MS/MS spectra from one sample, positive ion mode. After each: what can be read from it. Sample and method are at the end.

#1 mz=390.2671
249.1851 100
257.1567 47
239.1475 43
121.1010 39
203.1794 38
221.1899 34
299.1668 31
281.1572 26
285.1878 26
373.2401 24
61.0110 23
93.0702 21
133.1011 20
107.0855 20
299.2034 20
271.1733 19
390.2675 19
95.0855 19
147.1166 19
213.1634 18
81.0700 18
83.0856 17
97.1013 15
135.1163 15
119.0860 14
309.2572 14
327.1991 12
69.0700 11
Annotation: Tentative composition C20H40NO4S+. This ion alone may not settle the call. Confidence 0.79. RT 325 s.
Peaks: m/z 61.0110 C2H5S+ | m/z 69.0700 C5H9+ | m/z 81.0700 C6H9+ | m/z 83.0856 C6H11+ | m/z 93.0702 C7H9+ | m/z 95.0855 C7H11+ | m/z 97.1013 C7H13+ | m/z 107.0855 C8H11+ | m/z 119.0860 C9H11+ | m/z 121.1010 C9H13+ | m/z 133.1011 C10H13+ | m/z 135.1163 C10H15+ | m/z 147.1166 C11H15+ | m/z 203.1794 C15H23+ | m/z 213.1634 C16H21+ | m/z 221.1899 C15H25O+ | m/z 257.1567 C14H25O2S+ | m/z 271.1733 C15H27O2S+ | m/z 285.1878 C16H29O2S+ | m/z 299.2034 C17H31O2S+ loss of C3H9NO2 | m/z 327.1991 C18H31O3S+ loss of C2H9NO | m/z 373.2401 C20H37O4S+ loss of NH3 | m/z 390.2675 C20H40NO4S+ precursor

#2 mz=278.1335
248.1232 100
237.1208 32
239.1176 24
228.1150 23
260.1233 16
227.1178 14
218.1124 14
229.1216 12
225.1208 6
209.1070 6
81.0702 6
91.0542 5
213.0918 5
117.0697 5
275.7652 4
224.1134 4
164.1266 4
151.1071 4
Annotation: Losses from the precursor: H2O to 260.1233, CH2O to 248.1232, C2H4O2 to 218.1124. Low-mass fragments fit 91.0542 C7H7+, 81.0702 C6H9+. RT 343 s.

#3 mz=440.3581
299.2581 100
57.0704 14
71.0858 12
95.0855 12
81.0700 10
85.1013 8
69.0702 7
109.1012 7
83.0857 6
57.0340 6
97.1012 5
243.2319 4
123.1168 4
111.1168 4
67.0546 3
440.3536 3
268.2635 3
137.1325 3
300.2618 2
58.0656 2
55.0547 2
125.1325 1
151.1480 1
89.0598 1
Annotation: Low-mass fragments fit 109.1012 C8H13+, 95.0855 C7H11+, 85.1013 C6H13+, 83.0857 C6H11+, 81.0700 C6H9+, 71.0858 C5H11+, 69.0702 C5H9+, 57.0704 C4H9+, 57.0340 C3H5O+. RT 341 s.

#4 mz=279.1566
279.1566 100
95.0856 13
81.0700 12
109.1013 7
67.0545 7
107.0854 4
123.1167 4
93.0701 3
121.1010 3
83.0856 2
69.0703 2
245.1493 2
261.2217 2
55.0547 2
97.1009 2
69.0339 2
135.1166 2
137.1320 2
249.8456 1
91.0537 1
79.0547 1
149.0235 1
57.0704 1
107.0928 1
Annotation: Tentative composition C14H24NaO4+. Confidence 0.56. RT 327 s.
Peaks: m/z 55.0547 C4H7+ | m/z 57.0704 C4H9+ | m/z 67.0545 C5H7+ | m/z 69.0339 C4H5O+ | m/z 69.0703 C5H9+ | m/z 79.0547 C6H7+ | m/z 81.0700 C6H9+ | m/z 83.0856 C6H11+ | m/z 91.0537 C7H7+ | m/z 93.0701 C7H9+ | m/z 95.0856 C7H11+ | m/z 97.1009 C7H13+ | m/z 107.0854 C8H11+ | m/z 109.1013 C8H13+ | m/z 121.1010 C9H13+ | m/z 123.1167 C9H15+ | m/z 135.1166 C10H15+ | m/z 137.1320 C10H17+ | m/z 279.1566 C14H24NaO4+ precursor

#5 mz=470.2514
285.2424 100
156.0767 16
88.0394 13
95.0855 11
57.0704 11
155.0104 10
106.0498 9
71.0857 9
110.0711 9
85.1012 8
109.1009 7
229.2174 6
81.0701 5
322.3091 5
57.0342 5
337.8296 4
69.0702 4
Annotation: A weak lead: LPS 14:0, C20H40NO9P, [M+H]+. Confidence 0.59. RT 324 s.
Peaks: m/z 57.0342 C3H5O+ | m/z 57.0704 C4H9+ | m/z 69.0702 C5H9+ | m/z 71.0857 C5H11+ | m/z 81.0701 C6H9+ | m/z 85.1012 C6H13+ | m/z 88.0394 C3H6NO2+ | m/z 95.0855 C7H11+ | m/z 106.0498 C3H8NO3+ | m/z 109.1009 C8H13+ | m/z 155.0104 C3H8O5P+ | m/z 285.2424 C17H33O3+

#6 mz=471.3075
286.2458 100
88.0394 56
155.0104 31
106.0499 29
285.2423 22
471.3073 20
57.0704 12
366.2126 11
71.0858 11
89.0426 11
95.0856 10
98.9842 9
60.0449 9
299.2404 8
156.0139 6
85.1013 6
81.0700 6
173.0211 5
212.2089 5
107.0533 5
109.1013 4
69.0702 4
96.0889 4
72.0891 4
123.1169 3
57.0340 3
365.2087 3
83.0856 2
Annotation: Tentative composition C27H44NaO5+. This ion alone may not settle the call. RT 330 s.

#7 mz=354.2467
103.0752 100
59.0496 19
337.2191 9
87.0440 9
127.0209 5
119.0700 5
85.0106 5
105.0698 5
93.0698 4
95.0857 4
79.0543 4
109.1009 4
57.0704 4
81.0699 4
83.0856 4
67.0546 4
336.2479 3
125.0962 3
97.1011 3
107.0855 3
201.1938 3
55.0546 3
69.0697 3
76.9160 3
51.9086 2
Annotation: Tentative formulas, best first: C20H36NO2S+, score 0.56. If C20H36NO2S+: fragment formulas: 337.2191 C20H33O2S+, 127.0209 C6H7OS+, 109.1009 C8H13+, 105.0698 C8H9+, 103.0752 C5H11O2+, 95.0857 C7H11+, 93.0698 C7H9+, 87.0440 C4H7O2+, 85.0106 C4H5S+, 79.0543 C6H7+, 59.0496 C3H7O+. RT 344 s.

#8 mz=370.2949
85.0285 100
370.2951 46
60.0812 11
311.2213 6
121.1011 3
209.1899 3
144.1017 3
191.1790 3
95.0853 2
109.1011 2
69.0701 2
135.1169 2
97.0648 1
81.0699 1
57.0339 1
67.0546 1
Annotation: Ion C21H40NO4+, likely [M]+ of C21H40NO4; structure open. Class: Fatty Acyls. Confidence 0.89. RT 346 s.
Peaks: m/z 60.0812 C3H10N+ | m/z 85.0285 C4H5O2+ | m/z 311.2213 C18H31O4+ loss of C3H9N | m/z 370.2951 C21H40NO4+ precursor

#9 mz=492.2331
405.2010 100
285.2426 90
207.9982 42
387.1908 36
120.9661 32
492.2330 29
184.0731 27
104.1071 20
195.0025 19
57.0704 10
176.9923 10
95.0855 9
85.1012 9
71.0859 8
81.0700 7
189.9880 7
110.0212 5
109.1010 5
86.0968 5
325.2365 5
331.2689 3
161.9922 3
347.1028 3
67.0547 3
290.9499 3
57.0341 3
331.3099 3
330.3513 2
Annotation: A weak lead: LPS 14:0, C20H40NO9P, [M+Na]+. Confidence 0.67. RT 331 s.
Peaks: m/z 57.0704 C4H9+ | m/z 71.0859 C5H11+ | m/z 81.0700 C6H9+ | m/z 85.1012 C6H13+ | m/z 86.0968 C5H12N+ | m/z 95.0855 C7H11+ | m/z 104.1071 C5H14NO+ | m/z 109.1010 C8H13+ | m/z 110.0212 C3H5NNaO2+ | m/z 176.9923 C3H7NaO5P+ | m/z 189.9880 C3H6NNaO5P+ | m/z 195.0025 C3H9NaO6P+ | m/z 207.9982 C3H8NNaO6P+ | m/z 285.2426 C17H33O3+ | m/z 325.2365 C19H33O4+ | m/z 387.1908 C17H33NaO6P+ | m/z 405.2010 C17H35NaO7P+ loss of C3H5NO2 | m/z 492.2330 C20H40NNaO9P+ precursor

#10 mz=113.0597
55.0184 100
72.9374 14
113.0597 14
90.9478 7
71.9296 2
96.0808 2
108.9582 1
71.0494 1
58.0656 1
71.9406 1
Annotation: Composition C6H9O2+; not identified further. This scan alone may not settle the call. Confidence 0.97. RT 318 s.
Chance of each structure for C6H10O3 [M+H-H2O]+: 2-hydroxypropyl prop-2-enoate, C=CC(=O)OCC(C)O, p=0.08 | 3-hydroxypropyl prop-2-enoate, C=CC(=O)OCCCO, p=0.03 | something else, p=0.89
Peaks: m/z 55.0184 C3H3O+ loss of C3H6O | m/z 113.0597 C6H9O2+ precursor

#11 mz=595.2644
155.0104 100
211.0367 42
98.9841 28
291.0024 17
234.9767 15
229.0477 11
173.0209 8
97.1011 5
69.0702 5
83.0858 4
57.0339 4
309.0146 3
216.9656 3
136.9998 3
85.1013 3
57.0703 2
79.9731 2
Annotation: Tentative formulas, best first: C29H45ClNaO9+, score 0.10. RT 319 s.

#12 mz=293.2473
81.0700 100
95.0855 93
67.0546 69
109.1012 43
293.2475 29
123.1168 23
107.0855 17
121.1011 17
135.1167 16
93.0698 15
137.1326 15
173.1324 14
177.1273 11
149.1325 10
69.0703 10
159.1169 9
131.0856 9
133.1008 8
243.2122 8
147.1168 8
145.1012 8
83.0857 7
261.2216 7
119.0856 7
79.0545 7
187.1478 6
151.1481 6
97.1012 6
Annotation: A weak lead: FA 18:3 methyl ester, C19H32O2, [M+H]+. Confidence 0.59. RT 323 s.
Peaks: m/z 67.0546 C5H7+ | m/z 69.0703 C5H9+ | m/z 79.0545 C6H7+ | m/z 81.0700 C6H9+ | m/z 83.0857 C6H11+ | m/z 93.0698 C7H9+ | m/z 95.0855 C7H11+ | m/z 97.1012 C7H13+ | m/z 107.0855 C8H11+ | m/z 109.1012 C8H13+ | m/z 119.0856 C9H11+ | m/z 121.1011 C9H13+ | m/z 123.1168 C9H15+ | m/z 131.0856 C10H11+ | m/z 133.1008 C10H13+ | m/z 135.1167 C10H15+ | m/z 137.1326 C10H17+ | m/z 145.1012 C11H13+ | m/z 147.1168 C11H15+ | m/z 149.1325 C11H17+ | m/z 151.1481 C11H19+ | m/z 159.1169 C12H15+ | m/z 177.1273 C12H17O+ | m/z 261.2216 C18H29O+ loss of CH4O | m/z 293.2475 C19H33O2+ precursor

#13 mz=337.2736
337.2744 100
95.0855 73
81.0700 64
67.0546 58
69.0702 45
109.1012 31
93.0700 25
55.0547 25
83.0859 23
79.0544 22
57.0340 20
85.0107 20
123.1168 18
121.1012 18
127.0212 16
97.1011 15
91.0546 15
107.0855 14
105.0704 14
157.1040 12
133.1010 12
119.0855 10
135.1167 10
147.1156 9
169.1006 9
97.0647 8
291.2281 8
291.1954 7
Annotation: A weak lead: MG 18:2, C21H38O4, [M+H-H2O]+. Confidence 0.69. RT 342 s.
Peaks: m/z 55.0547 C4H7+ | m/z 57.0340 C3H5O+ | m/z 67.0546 C5H7+ | m/z 69.0702 C5H9+ | m/z 79.0544 C6H7+ | m/z 81.0700 C6H9+ | m/z 83.0859 C6H11+ | m/z 91.0546 C7H7+ | m/z 93.0700 C7H9+ | m/z 95.0855 C7H11+ | m/z 97.0647 C6H9O+ | m/z 97.1011 C7H13+ | m/z 105.0704 C8H9+ | m/z 107.0855 C8H11+ | m/z 109.1012 C8H13+ | m/z 119.0855 C9H11+ | m/z 121.1012 C9H13+ | m/z 123.1168 C9H15+ | m/z 133.1010 C10H13+ | m/z 135.1167 C10H15+ | m/z 169.1006 C13H13+ | m/z 337.2744 C21H37O3+ precursor

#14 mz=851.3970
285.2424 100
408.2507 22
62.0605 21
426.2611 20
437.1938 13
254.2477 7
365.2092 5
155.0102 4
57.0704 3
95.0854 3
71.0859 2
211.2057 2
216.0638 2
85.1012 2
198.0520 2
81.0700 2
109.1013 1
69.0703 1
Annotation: [2M+Na]+ of C24H30O6; probably Eplerenone, COC(=O)C1C=C2CC(=O)CCC2(C)C23OC2CC2(C)C(CCC24CCC(=O)O4)C13 or a near isomer. This ion alone may not settle the call. Confidence 0.74. RT 336 s.
Peaks: m/z 285.2424 C17H33O3+ | m/z 365.2092 C22H30NaO3+ | m/z 408.2507 C23H36O6+• | m/z 426.2611 C23H38O7+• | m/z 437.1938 C24H30NaO6+

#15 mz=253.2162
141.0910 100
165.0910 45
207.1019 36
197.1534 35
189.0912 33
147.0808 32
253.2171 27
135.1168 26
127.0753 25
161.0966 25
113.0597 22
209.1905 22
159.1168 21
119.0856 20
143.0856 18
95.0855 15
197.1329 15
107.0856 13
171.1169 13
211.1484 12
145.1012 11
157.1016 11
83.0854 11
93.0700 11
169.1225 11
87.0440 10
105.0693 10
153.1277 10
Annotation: Tentative composition C16H29O2+. Confidence 0.60. RT 333 s.
Peaks: m/z 83.0854 C6H11+ | m/z 87.0440 C4H7O2+ | m/z 93.0700 C7H9+ | m/z 95.0855 C7H11+ | m/z 105.0693 C8H9+ | m/z 107.0856 C8H11+ | m/z 113.0597 C6H9O2+ | m/z 119.0856 C9H11+ | m/z 127.0753 C7H11O2+ | m/z 135.1168 C10H15+ | m/z 141.0910 C8H13O2+ | m/z 153.1277 C10H17O+ | m/z 169.1225 C10H17O2+ loss of C6H12 | m/z 197.1534 C12H21O2+ loss of C4H8 | m/z 209.1905 C14H25O+ loss of C2H4O | m/z 253.2171 C16H29O2+ precursor

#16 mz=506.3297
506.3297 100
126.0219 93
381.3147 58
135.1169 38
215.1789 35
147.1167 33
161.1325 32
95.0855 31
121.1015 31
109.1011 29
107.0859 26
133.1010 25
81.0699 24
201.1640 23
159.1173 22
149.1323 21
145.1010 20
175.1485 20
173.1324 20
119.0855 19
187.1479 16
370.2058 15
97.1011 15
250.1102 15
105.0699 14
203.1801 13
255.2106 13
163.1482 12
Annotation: Tentatively 3alpha,7alpha-dihydroxy-5beta-cholestan-26-oyl taurine, CC(CCCC(C)C1CCC2C3C(O)CC4CC(O)CCC4(C)C3CCC12C)C(=O)NCCS(=O)(=O)O or a related isomer (C29H51NO6S, [M+H-2H2O]+). Class: Steroids and steroid derivatives. Confidence 0.51. RT 319 s.
Chance of each structure for C29H51NO6S [M+H-2H2O]+: 3alpha,7alpha-dihydroxy-5beta-cholestan-26-oyl taurine, CC(CCCC(C)C1CCC2C3C(O)CC4CC(O)CCC4(C)C3CCC12C)C(=O)NCCS(=O)(=O)O, p=0.39 | something else, p=0.61
Peaks: m/z 81.0699 C6H9+ | m/z 95.0855 C7H11+ | m/z 97.1011 C7H13+ | m/z 105.0699 C8H9+ | m/z 107.0859 C8H11+ | m/z 109.1011 C8H13+ | m/z 119.0855 C9H11+ | m/z 121.1015 C9H13+ | m/z 126.0219 C2H8NO3S+ | m/z 133.1010 C10H13+ | m/z 135.1169 C10H15+ | m/z 145.1010 C11H13+ | m/z 147.1167 C11H15+ | m/z 149.1323 C11H17+ | m/z 159.1173 C12H15+ | m/z 161.1325 C12H17+ | m/z 163.1482 C12H19+ | m/z 173.1324 C13H17+ | m/z 175.1485 C13H19+ | m/z 187.1479 C14H19+ | m/z 201.1640 C15H21+ | m/z 203.1801 C15H23+ | m/z 215.1789 C16H23+ | m/z 250.1102 C10H20NO4S+ | m/z 255.2106 C19H27+ | m/z 370.2058 C19H32NO4S+ | m/z 381.3147 C27H41O+ | m/z 506.3297 C29H48NO4S+ precursor

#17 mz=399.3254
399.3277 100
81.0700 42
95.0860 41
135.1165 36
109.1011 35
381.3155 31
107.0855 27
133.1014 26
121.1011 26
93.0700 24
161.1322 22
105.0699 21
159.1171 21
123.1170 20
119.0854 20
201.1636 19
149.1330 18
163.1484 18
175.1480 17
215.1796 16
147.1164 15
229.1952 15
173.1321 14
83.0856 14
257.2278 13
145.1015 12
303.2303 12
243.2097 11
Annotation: Ion C27H43O2+, likely [M+H-2H2O]+ of C27H46O4; structure open. Confidence 0.73. RT 340 s.
Chance of each structure: 3beta,7beta-Dihydroxy-5beta-cholestan-26-oic acid, CC(CCCC(C)C1CCC2C3C(O)CC4CC(O)CCC4(C)C3CCC12C)C(=O)O as [M+H-2H2O]+, p=0.21 | 3-hydroxy-5-cholestenoic acid, CC(CCCC(C)C1CCC2C3CC=C4CC(O)CCC4(C)C3CCC12C)C(=O)O as [M+H-H2O]+, p=0.20 | something else, p=0.59
Peaks: m/z 81.0700 C6H9+ | m/z 83.0856 C6H11+ | m/z 93.0700 C7H9+ | m/z 95.0860 C7H11+ | m/z 105.0699 C8H9+ | m/z 107.0855 C8H11+ | m/z 109.1011 C8H13+ | m/z 119.0854 C9H11+ | m/z 121.1011 C9H13+ | m/z 123.1170 C9H15+ | m/z 133.1014 C10H13+ | m/z 135.1165 C10H15+ | m/z 145.1015 C11H13+ | m/z 147.1164 C11H15+ | m/z 149.1330 C11H17+ | m/z 159.1171 C12H15+ | m/z 161.1322 C12H17+ | m/z 163.1484 C12H19+ | m/z 173.1321 C13H17+ | m/z 175.1480 C13H19+ | m/z 201.1636 C15H21+ | m/z 215.1796 C16H23+ | m/z 229.1952 C17H25+ | m/z 381.3155 C27H41O+ loss of H2O | m/z 399.3277 C27H43O2+ precursor

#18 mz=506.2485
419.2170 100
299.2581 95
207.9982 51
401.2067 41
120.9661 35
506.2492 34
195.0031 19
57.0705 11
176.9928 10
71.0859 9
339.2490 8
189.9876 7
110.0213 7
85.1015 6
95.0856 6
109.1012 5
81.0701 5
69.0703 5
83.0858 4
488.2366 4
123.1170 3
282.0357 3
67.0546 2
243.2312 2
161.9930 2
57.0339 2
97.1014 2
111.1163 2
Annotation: A weak lead: LPS 15:0, C21H42NO9P, [M+Na]+. Confidence 0.67. RT 343 s.
Peaks: m/z 57.0705 C4H9+ | m/z 69.0703 C5H9+ | m/z 71.0859 C5H11+ | m/z 81.0701 C6H9+ | m/z 85.1015 C6H13+ | m/z 95.0856 C7H11+ | m/z 109.1012 C8H13+ | m/z 110.0213 C3H5NNaO2+ | m/z 176.9928 C3H7NaO5P+ | m/z 189.9876 C3H6NNaO5P+ | m/z 195.0031 C3H9NaO6P+ | m/z 207.9982 C3H8NNaO6P+ | m/z 299.2581 C18H35O3+ | m/z 401.2067 C18H35NaO6P+ | m/z 419.2170 C18H37NaO7P+ loss of C3H5NO2 | m/z 506.2492 C21H42NNaO9P+ precursor

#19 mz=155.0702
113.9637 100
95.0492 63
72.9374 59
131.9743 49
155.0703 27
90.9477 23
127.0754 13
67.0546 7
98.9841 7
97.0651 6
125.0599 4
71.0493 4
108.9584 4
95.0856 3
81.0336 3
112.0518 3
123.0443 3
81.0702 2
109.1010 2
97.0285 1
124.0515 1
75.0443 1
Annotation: Composition C8H11O3+; not identified further. Some main peaks are unassigned, so the spectrum may be mixed. RT 321 s.

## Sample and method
Source given for the study: environmental samples
Instrument: Q Exactive
Method: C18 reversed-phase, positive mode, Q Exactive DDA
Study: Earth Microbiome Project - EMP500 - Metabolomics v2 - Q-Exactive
